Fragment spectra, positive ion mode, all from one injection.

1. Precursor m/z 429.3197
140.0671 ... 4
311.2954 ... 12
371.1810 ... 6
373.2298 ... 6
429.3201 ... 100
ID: The ion is C24H45O6+. This scan alone may not settle the call. RT = 7.8 min

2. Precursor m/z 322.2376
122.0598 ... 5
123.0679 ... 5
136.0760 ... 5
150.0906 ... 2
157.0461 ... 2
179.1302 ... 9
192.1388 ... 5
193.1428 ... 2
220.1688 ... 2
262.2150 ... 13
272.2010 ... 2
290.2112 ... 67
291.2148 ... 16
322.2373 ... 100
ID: [M+H]+ of C19H31NO3; a weak lead is methyl 12-(5-hydroxy-6-methyl-2-pyridinyl)dodecanoate, COC(=O)CCCCCCCCCCCc1ccc(O)c(C)n1 or something close to it. (p = 0.50). RT = 5.4 min.
Annotated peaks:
- 122.0598 C7H8NO+
- 136.0760 C8H10NO+ (loss of C11H22O2)
- 179.1302 C11H17NO+•
- 262.2150 C17H28NO+ (loss of C2H4O2)
- 290.2112 C18H28NO2+ (loss of CH4O)
- 322.2373 C19H32NO3+ (precursor)
Structure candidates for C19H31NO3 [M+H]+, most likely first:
- methyl 12-(5-hydroxy-6-methyl-2-pyridinyl)dodecanoate, COC(=O)CCCCCCCCCCCc1ccc(O)c(C)n1, p=0.27
- none of these, p=0.73

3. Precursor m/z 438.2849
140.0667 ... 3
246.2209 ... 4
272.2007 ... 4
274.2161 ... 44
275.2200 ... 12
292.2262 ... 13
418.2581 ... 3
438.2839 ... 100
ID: Best ion formula, uncertain: C24H40NO6+. (p = 0.57). RT = 4.8 min.
Annotated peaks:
- 246.2209 C17H28N+ (loss of C7H12O6)
- 272.2007 C18H26NO+ (loss of C6H14O5)
- 274.2161 C18H28NO+ (loss of C6H12O5)
- 292.2262 C18H30NO2+ (loss of C6H10O4)
- 438.2839 C24H40NO6+ (precursor)

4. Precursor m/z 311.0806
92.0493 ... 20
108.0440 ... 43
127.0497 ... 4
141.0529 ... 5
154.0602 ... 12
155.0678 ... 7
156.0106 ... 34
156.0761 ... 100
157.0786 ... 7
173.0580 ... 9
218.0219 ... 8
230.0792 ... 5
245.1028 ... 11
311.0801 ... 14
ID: [M+H]+ of C12H14N4O4S, probably Sulfadimethoxine, COc1cc(NS(=O)(=O)c2ccc(N)cc2)nc(OC)n1. (p = 0.79). RT = 4.5 min.
Annotated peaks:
- 92.0493 C6H6N+ (*c1ccc(N)cc1)
- 108.0440 C6H6NO+
- 154.0602 C6H8N3O2+ (*Nc1cc(OC)nc(OC)n1)
- 156.0106 C6H6NO2S+ (*S(=O)(=O)c1ccc(N)cc1)
- 156.0761 C6H10N3O2+ (*Nc1cc(OC)nc(OC)n1)
- 218.0219 C6H8N3O4S+ (*S(=O)(=O)Nc1cc(OC)nc(OC)n1)
- 245.1028 C12H13N4O2+ (loss of H2O2S)
- 311.0801 C12H15N4O4S+ (precursor)
Structure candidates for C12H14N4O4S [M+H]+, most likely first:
- Sulfadimethoxine, COc1cc(NS(=O)(=O)c2ccc(N)cc2)nc(OC)n1, p=0.79
- sulphamoprine, COc1cc(OC)nc(NS(=O)(=O)c2ccc(N)cc2)n1, p=0.09
- Sulfadoxine, COc1ncnc(NS(=O)(=O)c2ccc(N)cc2)c1OC, p=0.05
- none of these, p=0.07

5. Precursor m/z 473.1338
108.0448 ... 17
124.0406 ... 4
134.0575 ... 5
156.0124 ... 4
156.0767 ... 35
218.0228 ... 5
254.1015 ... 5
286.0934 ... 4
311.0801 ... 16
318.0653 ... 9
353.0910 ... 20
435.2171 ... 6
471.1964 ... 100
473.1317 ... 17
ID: Likely formula C18H24N4O9S ([M+H]+, ion C18H25N4O9S+). RT = 3.8 min

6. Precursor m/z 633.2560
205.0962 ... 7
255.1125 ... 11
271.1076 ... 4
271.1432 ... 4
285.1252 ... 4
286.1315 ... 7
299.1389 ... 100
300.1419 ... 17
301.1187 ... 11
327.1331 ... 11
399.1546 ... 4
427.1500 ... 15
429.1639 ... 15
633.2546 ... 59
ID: Best ion formula, uncertain: C33H37N4O9+. (p = 0.66). RT = 5.8 min.
Annotated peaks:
- 205.0962 C11H13N2O2+
- 255.1125 C15H15N2O2+
- 271.1076 C15H15N2O3+
- 286.1315 C19H16N3+
- 299.1389 C17H19N2O3+
- 301.1187 C16H17N2O4+
- 327.1331 C18H19N2O4+
- 399.1546 C21H23N2O6+
- 427.1500 C22H23N2O7+
- 429.1639 C22H25N2O7+
- 633.2546 C33H37N4O9+ (precursor)

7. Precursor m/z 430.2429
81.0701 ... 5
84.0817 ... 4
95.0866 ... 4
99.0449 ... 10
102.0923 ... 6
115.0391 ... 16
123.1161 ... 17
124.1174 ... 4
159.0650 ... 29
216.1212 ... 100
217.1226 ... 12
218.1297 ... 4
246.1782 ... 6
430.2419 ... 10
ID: Best ion formula, uncertain: C21H36NO8+. This spectrum alone may not be enough to confirm it. RT = 4.0 min

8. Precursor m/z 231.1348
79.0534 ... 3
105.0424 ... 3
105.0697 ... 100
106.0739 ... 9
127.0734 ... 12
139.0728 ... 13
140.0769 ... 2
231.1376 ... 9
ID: [M+H]+ of C11H14N6; best candidate, uncertain: 2-N-[(2-methylphenyl)methyl]-1,3,5-triazine-2,4,6-triamine, Cc1ccccc1CNc1nc(N)nc(N)n1. Likely class: Benzene and substituted derivatives. (p = 0.51). RT = 3.6 min.
Structure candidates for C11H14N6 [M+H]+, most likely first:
- 2-N-[(2-methylphenyl)methyl]-1,3,5-triazine-2,4,6-triamine, Cc1ccccc1CNc1nc(N)nc(N)n1, p=0.51
- 2-N-[(4-methylphenyl)methyl]-1,3,5-triazine-2,4,6-triamine, Cc1ccc(CNc2nc(N)nc(N)n2)cc1, p=0.04
- none of these, p=0.45

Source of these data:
Sample origin: Homo sapiens
Mass spectrometer: maXis
Preparation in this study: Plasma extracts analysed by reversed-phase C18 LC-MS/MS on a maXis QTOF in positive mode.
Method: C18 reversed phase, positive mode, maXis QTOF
Material: blood plasma
Title: ONR - Human-Plasma - QTOF
Tags: human, plasma
